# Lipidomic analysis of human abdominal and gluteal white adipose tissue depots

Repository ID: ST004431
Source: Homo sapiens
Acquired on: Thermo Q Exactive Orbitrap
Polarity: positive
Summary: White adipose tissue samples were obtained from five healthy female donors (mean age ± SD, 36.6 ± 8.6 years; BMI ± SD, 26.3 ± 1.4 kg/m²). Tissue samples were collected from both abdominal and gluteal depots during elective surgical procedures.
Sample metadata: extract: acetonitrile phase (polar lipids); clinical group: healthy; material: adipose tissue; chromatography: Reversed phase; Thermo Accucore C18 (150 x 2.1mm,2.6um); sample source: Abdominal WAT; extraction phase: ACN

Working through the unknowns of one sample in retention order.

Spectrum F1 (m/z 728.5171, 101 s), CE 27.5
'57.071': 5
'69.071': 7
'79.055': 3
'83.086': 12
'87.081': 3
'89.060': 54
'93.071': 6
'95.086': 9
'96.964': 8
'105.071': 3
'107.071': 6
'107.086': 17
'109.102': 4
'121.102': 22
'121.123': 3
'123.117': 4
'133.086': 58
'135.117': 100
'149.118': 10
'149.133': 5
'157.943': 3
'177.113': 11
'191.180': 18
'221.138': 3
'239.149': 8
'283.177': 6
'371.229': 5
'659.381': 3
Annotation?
Best ion formula, uncertain: C36H74NO13+. This spectrum alone may not be enough to confirm it.
Peak assignments: m/z 371.229 C16H35O9+; m/z 283.177 C12H27O7+; m/z 239.149 C10H23O6+; m/z 191.180 C14H23+; m/z 177.113 C8H17O4+; m/z 149.133 C11H17+; m/z 149.118 C7H17O3+; m/z 135.117 C10H15+; m/z 133.086 C6H13O3+; m/z 121.102 C9H13+; m/z 107.086 C8H11+; m/z 107.071 C4H11O3+; m/z 95.086 C7H11+; m/z 93.071 C7H9+; m/z 89.060 C4H9O2+; m/z 83.086 C6H11+; m/z 69.071 C5H9+; m/z 57.071 C4H9+
Ranked candidates for C36H70O13 [M+NH4]+: CCCCCCCCCC(=O)OCCOCCOCCOCCOCCOCCOCCOCCOCCOCCOC(=O)CCCCC 12%; CCCCC(CC)C(=O)OCCOCCOCCOCCOCCOCCOCCOCCOCCOCCOC(=O)C(CC)CCCC 8%; CCCCCCCC(=O)OCCOCCOCCOCCOCCOCCOCCOCCOCCOCCOC(=O)C(CC)CCCC 4%; not listed 76%

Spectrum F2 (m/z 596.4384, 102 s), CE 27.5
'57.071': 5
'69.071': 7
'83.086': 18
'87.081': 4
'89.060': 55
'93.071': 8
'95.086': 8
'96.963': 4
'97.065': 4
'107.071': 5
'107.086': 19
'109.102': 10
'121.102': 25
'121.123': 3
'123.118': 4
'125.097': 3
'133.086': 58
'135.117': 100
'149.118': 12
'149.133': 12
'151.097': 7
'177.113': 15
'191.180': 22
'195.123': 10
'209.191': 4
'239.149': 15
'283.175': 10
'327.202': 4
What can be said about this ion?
Best ion formula, uncertain: C30H62NO10+.
Peak assignments: m/z 327.202 C14H31O8+; m/z 283.175 C12H27O7+; m/z 239.149 C10H23O6+; m/z 209.191 C14H25O+; m/z 195.123 C8H19O5+; m/z 191.180 C14H23+; m/z 177.113 C8H17O4+; m/z 151.097 C6H15O4+; m/z 149.133 C11H17+; m/z 149.118 C7H17O3+; m/z 135.117 C10H15+; m/z 133.086 C6H13O3+; m/z 121.102 C9H13+; m/z 109.102 C8H13+; m/z 107.086 C8H11+; m/z 107.071 C4H11O3+; m/z 97.065 C6H9O+; m/z 95.086 C7H11+; m/z 93.071 C7H9+; m/z 89.060 C4H9O2+; m/z 83.086 C6H11+; m/z 69.071 C5H9+; m/z 57.071 C4H9+

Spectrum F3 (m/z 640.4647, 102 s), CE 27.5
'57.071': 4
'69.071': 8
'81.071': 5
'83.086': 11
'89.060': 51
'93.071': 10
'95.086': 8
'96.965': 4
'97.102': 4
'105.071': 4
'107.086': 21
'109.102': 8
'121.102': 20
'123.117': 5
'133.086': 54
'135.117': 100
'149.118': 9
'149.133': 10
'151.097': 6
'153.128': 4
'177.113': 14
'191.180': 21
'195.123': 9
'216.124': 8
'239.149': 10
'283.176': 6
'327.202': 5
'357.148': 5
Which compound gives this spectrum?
Best ion formula, uncertain: C32H66NO11+. This spectrum alone may not be enough to confirm it.
Peak assignments: m/z 327.202 C14H31O8+; m/z 283.176 C12H27O7+; m/z 239.149 C10H23O6+; m/z 216.124 C10H18NO4+; m/z 195.123 C8H19O5+; m/z 191.180 C14H23+; m/z 177.113 C8H17O4+; m/z 153.128 C10H17O+; m/z 151.097 C6H15O4+; m/z 149.133 C11H17+; m/z 149.118 C7H17O3+; m/z 135.117 C10H15+; m/z 133.086 C6H13O3+; m/z 123.117 C9H15+; m/z 121.102 C9H13+; m/z 109.102 C8H13+; m/z 107.086 C8H11+; m/z 105.071 C8H9+; m/z 97.102 C7H13+; m/z 95.086 C7H11+; m/z 93.071 C7H9+; m/z 89.060 C4H9O2+; m/z 83.086 C6H11+; m/z 81.071 C6H9+; m/z 69.071 C5H9+; m/z 57.071 C4H9+

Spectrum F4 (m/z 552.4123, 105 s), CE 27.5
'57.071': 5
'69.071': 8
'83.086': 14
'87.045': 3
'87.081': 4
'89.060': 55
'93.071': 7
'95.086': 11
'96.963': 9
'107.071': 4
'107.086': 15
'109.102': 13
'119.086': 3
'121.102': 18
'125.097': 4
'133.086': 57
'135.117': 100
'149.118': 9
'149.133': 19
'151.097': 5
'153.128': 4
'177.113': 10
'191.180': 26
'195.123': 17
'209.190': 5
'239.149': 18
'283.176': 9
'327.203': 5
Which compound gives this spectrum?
Best ion formula, uncertain: C28H58NO9+.
Peak assignments: m/z 327.203 C14H31O8+; m/z 283.176 C12H27O7+; m/z 239.149 C10H23O6+; m/z 209.190 C14H25O+; m/z 195.123 C8H19O5+; m/z 191.180 C14H23+; m/z 177.113 C8H17O4+; m/z 151.097 C6H15O4+; m/z 149.133 C11H17+; m/z 149.118 C7H17O3+; m/z 135.117 C10H15+; m/z 133.086 C6H13O3+; m/z 121.102 C9H13+; m/z 109.102 C8H13+; m/z 107.086 C8H11+; m/z 107.071 C4H11O3+; m/z 95.086 C7H11+; m/z 93.071 C7H9+; m/z 89.060 C4H9O2+; m/z 83.086 C6H11+; m/z 69.071 C5H9+; m/z 57.071 C4H9+

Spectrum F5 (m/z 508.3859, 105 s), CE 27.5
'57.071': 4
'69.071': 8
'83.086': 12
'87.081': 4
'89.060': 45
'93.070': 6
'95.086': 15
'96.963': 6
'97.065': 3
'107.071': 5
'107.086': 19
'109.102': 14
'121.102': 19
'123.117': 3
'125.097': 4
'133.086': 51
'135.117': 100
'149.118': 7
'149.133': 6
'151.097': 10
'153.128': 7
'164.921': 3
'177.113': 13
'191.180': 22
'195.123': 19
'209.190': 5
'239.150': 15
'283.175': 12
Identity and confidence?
C26H54NO8+; most likely C26H50O8 as [M+NH4]+. No structure assigned.
Peak assignments: m/z 283.175 C12H27O7+; m/z 239.150 C10H23O6+; m/z 209.190 C14H25O+; m/z 195.123 C8H19O5+; m/z 191.180 C14H23+; m/z 177.113 C8H17O4+; m/z 153.128 C10H17O+; m/z 151.097 C6H15O4+; m/z 149.133 C11H17+; m/z 149.118 C7H17O3+; m/z 135.117 C10H15+; m/z 133.086 C6H13O3+; m/z 121.102 C9H13+; m/z 109.102 C8H13+; m/z 107.086 C8H11+; m/z 107.071 C4H11O3+; m/z 95.086 C7H11+; m/z 93.070 C7H9+; m/z 89.060 C4H9O2+; m/z 87.081 C5H11O+; m/z 83.086 C6H11+; m/z 69.071 C5H9+; m/z 57.071 C4H9+

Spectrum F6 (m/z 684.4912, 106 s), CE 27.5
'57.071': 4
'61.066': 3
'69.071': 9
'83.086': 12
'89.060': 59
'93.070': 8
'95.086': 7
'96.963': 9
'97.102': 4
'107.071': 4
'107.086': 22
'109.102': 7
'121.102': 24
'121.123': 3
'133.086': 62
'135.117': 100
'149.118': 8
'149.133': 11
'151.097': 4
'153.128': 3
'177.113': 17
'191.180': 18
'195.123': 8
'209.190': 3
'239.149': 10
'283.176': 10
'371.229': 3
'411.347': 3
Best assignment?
Best ion formula, uncertain: C34H70NO12+.
Peak assignments: m/z 283.176 C12H27O7+; m/z 239.149 C10H23O6+; m/z 195.123 C8H19O5+; m/z 191.180 C14H23+; m/z 177.113 C8H17O4+; m/z 149.133 C11H17+; m/z 149.118 C7H17O3+; m/z 135.117 C10H15+; m/z 133.086 C6H13O3+; m/z 121.102 C9H13+; m/z 109.102 C8H13+; m/z 107.086 C8H11+; m/z 107.071 C4H11O3+; m/z 97.102 C7H13+; m/z 95.086 C7H11+; m/z 93.070 C7H9+; m/z 89.060 C4H9O2+; m/z 83.086 C6H11+; m/z 69.071 C5H9+; m/z 57.071 C4H9+
Ranked candidates for C34H66O12 [M+NH4]+: CC(C)CC(C)(C#CC(C)(CC(C)C)OCCOCCOCCOCCOCCO)OCCOCCOCCOCCOCCO 35%; not listed 65%

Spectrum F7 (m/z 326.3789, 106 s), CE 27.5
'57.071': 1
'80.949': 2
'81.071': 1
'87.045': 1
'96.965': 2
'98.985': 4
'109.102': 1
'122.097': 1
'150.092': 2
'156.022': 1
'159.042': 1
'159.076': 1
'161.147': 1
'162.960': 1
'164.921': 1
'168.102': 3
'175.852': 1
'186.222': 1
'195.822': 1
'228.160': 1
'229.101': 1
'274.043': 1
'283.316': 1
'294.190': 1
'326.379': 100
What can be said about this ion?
Best ion formula, uncertain: C22H48N+. This scan alone may not settle the call.

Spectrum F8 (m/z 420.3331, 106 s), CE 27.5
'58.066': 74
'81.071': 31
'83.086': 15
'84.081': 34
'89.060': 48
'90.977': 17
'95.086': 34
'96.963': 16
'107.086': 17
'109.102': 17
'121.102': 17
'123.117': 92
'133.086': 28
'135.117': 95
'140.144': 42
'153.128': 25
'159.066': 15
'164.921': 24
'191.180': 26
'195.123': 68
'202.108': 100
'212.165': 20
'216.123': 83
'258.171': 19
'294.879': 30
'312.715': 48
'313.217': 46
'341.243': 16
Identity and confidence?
Composition C22H46NO6+; not identified further. This scan alone may not settle the call. The spectrum may be mixed.
Peak assignments: m/z 216.123 C10H18NO4+; m/z 212.165 C12H22NO2+; m/z 202.108 C9H16NO4+; m/z 195.123 C8H19O5+; m/z 191.180 C14H23+; m/z 159.066 C7H11O4+; m/z 153.128 C10H17O+; m/z 135.117 C10H15+; m/z 123.117 C9H15+; m/z 121.102 C9H13+; m/z 109.102 C8H13+; m/z 107.086 C8H11+; m/z 95.086 C7H11+; m/z 83.086 C6H11+; m/z 81.071 C6H9+

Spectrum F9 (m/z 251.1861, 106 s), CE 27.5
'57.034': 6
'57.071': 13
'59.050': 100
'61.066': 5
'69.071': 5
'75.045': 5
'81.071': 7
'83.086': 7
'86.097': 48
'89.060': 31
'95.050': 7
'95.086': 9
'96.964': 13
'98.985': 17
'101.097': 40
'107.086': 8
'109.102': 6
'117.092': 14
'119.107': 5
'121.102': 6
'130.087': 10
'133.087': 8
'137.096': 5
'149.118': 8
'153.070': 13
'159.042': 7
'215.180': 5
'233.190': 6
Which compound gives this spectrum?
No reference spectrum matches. Formula: undetermined. Small ions: 149.118 C7H17O3+, 133.087 C6H13O3+, 119.107 C6H15O2+, 117.092 C6H13O2+, 101.097 C6H13O+, 89.060 C4H9O2+, 86.097 C5H12N+. Possible markers: 89.060 (polyethylene glycol unit), 86.097 (leucine or isoleucine immonium).

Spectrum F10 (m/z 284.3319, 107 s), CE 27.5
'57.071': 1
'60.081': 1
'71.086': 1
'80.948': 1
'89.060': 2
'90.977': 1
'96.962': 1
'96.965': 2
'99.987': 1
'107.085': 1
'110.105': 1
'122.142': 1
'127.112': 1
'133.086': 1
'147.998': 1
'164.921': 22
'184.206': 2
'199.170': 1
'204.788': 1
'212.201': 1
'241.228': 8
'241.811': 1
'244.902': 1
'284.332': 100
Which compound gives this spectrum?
Composition C19H42N+; not identified further. This scan alone may not settle the call.

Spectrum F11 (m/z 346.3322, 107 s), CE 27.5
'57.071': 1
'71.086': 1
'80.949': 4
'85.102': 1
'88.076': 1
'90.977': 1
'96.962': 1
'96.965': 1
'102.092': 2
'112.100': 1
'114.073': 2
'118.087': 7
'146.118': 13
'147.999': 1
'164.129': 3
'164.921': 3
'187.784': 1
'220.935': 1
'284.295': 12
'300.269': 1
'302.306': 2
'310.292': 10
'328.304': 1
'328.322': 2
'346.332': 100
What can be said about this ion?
C20H44NO3+; most likely C20H43NO3 as [M+H]+. No structure assigned. Class: Organonitrogen compounds.
Peak assignments: m/z 346.332 C20H44NO3+ (precursor); m/z 328.322 C20H42NO2+ (loss of H2O); m/z 302.306 C18H40NO2+ (loss of C2H4O); m/z 284.295 C18H38NO+ (loss of C2H6O2); m/z 164.129 C7H18NO3+ (loss of C13H26); m/z 146.118 C7H16NO2+; m/z 118.087 C5H12NO2+; m/z 102.092 C5H12NO+; m/z 88.076 C4H10NO+; m/z 85.102 C6H13+; m/z 71.086 C5H11+; m/z 57.071 C4H9+
Ranked candidates for C20H43NO3 [M+H]+: CCCCCCCCCCCCCOCCCN(CCO)CCO (in silico) 12%; CC(C)CCCCCCCCCCOCCCN(CCO)CCO 9%; not listed 79%

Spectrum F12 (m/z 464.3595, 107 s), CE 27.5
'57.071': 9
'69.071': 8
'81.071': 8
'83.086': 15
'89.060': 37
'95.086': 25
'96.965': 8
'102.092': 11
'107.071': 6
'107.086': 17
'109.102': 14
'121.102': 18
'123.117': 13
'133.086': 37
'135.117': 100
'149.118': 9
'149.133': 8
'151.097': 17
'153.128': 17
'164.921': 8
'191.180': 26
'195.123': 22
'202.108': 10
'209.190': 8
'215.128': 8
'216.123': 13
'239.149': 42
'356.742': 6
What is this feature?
Best ion formula, uncertain: C24H50NO7+. This spectrum alone may not be enough to confirm it.
Peak assignments: m/z 239.149 C10H23O6+; m/z 216.123 C10H18NO4+; m/z 215.128 C11H19O4+; m/z 209.190 C14H25O+; m/z 202.108 C9H16NO4+; m/z 195.123 C8H19O5+; m/z 191.180 C14H23+; m/z 153.128 C10H17O+; m/z 151.097 C6H15O4+; m/z 149.133 C11H17+; m/z 149.118 C7H17O3+; m/z 135.117 C10H15+; m/z 123.117 C9H15+; m/z 121.102 C9H13+; m/z 109.102 C8H13+; m/z 107.086 C8H11+; m/z 107.071 C4H11O3+; m/z 95.086 C7H11+; m/z 83.086 C6H11+; m/z 81.071 C6H9+; m/z 69.071 C5H9+; m/z 57.071 C4H9+
Ranked candidates for C24H46O7 [M+NH4]+: Tetraethylene glycol di(2-ethylhexanoate), CCCCC(CC)C(=O)OCCOCCOCCOCCOC(=O)C(CC)CCCC 48%; 2-[2-[2-(2-octanoyloxyethoxy)ethoxy]ethoxy]ethyl octanoate, CCCCCCCC(=O)OCCOCCOCCOCCOC(=O)CCCCCCC 3%; not listed 49%

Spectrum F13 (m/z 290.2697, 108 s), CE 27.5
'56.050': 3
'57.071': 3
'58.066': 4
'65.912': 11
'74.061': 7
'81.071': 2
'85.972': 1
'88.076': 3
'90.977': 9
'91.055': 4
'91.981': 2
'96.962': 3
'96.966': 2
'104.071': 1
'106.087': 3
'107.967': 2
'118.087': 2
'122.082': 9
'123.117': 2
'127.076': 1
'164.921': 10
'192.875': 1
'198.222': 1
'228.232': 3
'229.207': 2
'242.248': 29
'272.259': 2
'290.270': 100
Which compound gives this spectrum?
Best ion formula, uncertain: C16H36NO3+.
Peak assignments: m/z 290.270 C16H36NO3+ (precursor); m/z 272.259 C16H34NO2+ (loss of H2O); m/z 242.248 C15H32NO+ (loss of CH4O2); m/z 228.232 C14H30NO+ (loss of C2H6O2); m/z 198.222 C13H28N+ (loss of C3H8O3); m/z 123.117 C9H15+ (loss of C7H21NO3); m/z 122.082 C4H12NO3+ (loss of C12H24); m/z 118.087 C5H12NO2+ (loss of C11H24O); m/z 106.087 C4H12NO2+ (loss of C12H24O); m/z 91.055 C7H7+ (loss of C9H29NO3); m/z 88.076 C4H10NO+; m/z 81.071 C6H9+; m/z 74.061 C3H8NO+; m/z 58.066 C3H8N+; m/z 57.071 C4H9+; m/z 56.050 C3H6N+
Ranked candidates: 16-hydroxypalmitic acid, O=C(O)CCCCCCCCCCCCCCCO as [M+NH4]+ 10%; dodecyl-hydroxy-bis(2-hydroxyethyl)azanium, CCCCCCCCCCCC[N+](O)(CCO)CCO as [M]+ 5%; N,N-bis(2-hydroxyethyl)dodecan-1-amine oxide, CCCCCCCCCCCC[N+]([O-])(CCO)CCO as [M+H]+ 5%; not listed 80%

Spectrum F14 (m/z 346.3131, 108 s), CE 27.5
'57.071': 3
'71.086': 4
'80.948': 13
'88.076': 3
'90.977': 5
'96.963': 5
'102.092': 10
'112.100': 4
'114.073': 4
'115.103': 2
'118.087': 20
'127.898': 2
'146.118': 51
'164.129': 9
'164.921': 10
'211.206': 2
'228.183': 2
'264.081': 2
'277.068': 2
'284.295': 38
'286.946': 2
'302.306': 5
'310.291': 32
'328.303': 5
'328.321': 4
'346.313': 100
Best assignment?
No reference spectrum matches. Formula: undetermined. Precursor loses 2 H2O to 310.291. Small ions: 146.118 C7H16NO2+, 118.087 C5H12NO2+, 102.092 C5H12NO+, 88.076 C4H10NO+, 71.086 C5H11+. The spectrum may be mixed.

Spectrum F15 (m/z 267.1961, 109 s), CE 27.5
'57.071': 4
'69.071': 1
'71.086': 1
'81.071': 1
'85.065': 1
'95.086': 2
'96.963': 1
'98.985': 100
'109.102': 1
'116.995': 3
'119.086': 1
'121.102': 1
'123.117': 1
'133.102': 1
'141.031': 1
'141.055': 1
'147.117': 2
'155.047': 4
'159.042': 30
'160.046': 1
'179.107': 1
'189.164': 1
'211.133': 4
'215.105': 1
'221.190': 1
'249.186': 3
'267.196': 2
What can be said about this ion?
Composition C16H27O3+; not identified further. This scan alone may not settle the call. Much of the strong signal is not assigned to this ion.

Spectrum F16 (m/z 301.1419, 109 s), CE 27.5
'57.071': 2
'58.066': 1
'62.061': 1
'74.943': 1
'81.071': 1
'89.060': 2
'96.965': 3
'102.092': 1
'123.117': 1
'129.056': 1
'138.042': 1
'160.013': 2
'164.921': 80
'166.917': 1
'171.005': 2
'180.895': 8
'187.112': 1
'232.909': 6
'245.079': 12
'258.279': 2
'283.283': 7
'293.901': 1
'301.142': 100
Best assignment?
Composition C16H22NaO4+; not identified further. Another ion of the same compound would help confirm this. The spectrum may be mixed.

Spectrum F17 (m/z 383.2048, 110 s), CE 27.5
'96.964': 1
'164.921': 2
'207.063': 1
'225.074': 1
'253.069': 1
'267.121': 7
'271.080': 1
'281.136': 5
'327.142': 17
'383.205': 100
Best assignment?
[M+Na]+ of C18H32O7, probably Tributyl citrate, CCCCOC(=O)CC(O)(CC(=O)OCCCC)C(=O)OCCCC. Class: Carboxylic acids and derivatives.
Peak assignments: m/z 383.205 C18H32NaO7+ (precursor); m/z 327.142 C14H24NaO7+ (loss of C4H8); m/z 281.136 C13H22NaO5+ (loss of C5H10O2); m/z 271.080 C10H16NaO7+ (loss of C8H16); m/z 267.121 C12H20NaO5+ (loss of C6H12O2); m/z 207.063 C9H12NaO4+ (loss of C9H20O3)
Ranked candidates for C18H32O7 [M+Na]+: Tributyl citrate, CCCCOC(=O)CC(O)(CC(=O)OCCCC)C(=O)OCCCC 88%; tris(2-methylpropyl) 2-hydroxypropane-1,2,3-tricarboxylate, CC(C)COC(=O)CC(O)(CC(=O)OCC(C)C)C(=O)OCC(C)C 6%; not listed 6%

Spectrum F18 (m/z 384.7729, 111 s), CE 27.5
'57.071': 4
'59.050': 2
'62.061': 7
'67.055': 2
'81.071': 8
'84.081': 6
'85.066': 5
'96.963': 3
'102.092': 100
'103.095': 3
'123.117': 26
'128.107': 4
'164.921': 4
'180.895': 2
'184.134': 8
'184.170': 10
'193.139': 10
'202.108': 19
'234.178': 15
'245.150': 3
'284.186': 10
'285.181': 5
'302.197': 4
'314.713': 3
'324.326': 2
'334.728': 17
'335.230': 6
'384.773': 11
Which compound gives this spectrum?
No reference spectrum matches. Formula: undetermined. Small ions: 123.117 C9H15+, 102.092 C5H12NO+, 84.081 C5H10N+, 81.071 C6H9+.

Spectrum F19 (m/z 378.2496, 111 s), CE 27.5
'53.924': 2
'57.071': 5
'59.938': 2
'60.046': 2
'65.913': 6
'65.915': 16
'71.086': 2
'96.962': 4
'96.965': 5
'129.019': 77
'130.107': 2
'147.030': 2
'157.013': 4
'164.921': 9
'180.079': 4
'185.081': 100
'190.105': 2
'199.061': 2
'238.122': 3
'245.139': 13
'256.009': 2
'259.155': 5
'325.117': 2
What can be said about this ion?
[M+NH4]+ of C18H32O7, probably Tributyl citrate, CCCCOC(=O)CC(O)(CC(=O)OCCCC)C(=O)OCCCC. Class: Carboxylic acids and derivatives.
Peak assignments: m/z 259.155 C13H23O5+ (loss of C5H13NO2); m/z 245.139 C12H21O5+ (piece *C(O)(CC(=O)OCCCC)C(=O)OCCCC); m/z 185.081 C9H13O4+ (loss of C9H23NO3); m/z 157.013 C6H5O5+; m/z 129.019 C5H5O4+; m/z 57.071 C4H9+ (piece *CCCC)
Ranked candidates for C18H32O7 [M+NH4]+: Tributyl citrate, CCCCOC(=O)CC(O)(CC(=O)OCCCC)C(=O)OCCCC 71%; tris(2-methylpropyl) 2-hydroxypropane-1,2,3-tricarboxylate, CC(C)COC(=O)CC(O)(CC(=O)OCC(C)C)C(=O)OCC(C)C 5%; dibutyl 2-(1-butylperoxyethenyl)-2-hydroxybutanedioate, C=C(OOCCCC)C(O)(CC(=O)OCCCC)C(=O)OCCCC 3%; not listed 21%
